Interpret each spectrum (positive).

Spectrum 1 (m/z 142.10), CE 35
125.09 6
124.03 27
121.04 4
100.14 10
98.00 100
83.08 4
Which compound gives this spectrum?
Tentative composition C6H12N3O+. This scan alone may not settle the call. Retention time: 786 s.

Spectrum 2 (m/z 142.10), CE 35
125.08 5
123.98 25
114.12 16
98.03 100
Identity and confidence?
Tentative composition C6H12N3O+. This scan alone may not settle the call. Retention time: 787 s.

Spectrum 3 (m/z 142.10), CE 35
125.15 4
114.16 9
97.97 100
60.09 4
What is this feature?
Tentative composition C6H12N3O+. This scan alone may not settle the call. Retention time: 791 s.

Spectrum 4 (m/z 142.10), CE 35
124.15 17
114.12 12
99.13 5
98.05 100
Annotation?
Tentative composition C6H12N3O+. This scan alone may not settle the call. Estimated probability 0.83. Retention time: 789 s.

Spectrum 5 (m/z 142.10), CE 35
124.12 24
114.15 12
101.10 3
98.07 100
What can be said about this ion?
The ion is C6H12N3O+. This scan alone may not settle the call. Retention time: 793 s.

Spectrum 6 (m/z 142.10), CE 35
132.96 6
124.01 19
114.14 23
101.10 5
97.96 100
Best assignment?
Tentative composition C6H12N3O+. This scan alone may not settle the call. Retention time: 784 s.

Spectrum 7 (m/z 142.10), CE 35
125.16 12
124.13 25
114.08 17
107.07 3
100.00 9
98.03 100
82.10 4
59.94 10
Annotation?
Tentative composition C6H12N3O+. This scan alone may not settle the call. Retention time: 795 s.

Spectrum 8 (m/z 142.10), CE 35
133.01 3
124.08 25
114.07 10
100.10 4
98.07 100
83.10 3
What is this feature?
The ion is C6H12N3O+. This scan alone may not settle the call. Retention time: 796 s.

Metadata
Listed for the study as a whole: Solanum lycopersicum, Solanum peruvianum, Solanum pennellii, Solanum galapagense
Instrument: LTQ-FT (Thermo Fisher Scientific)
Run details: organism: Solanum peruvianum; cultivar: LA0372; tissue: fruit
Data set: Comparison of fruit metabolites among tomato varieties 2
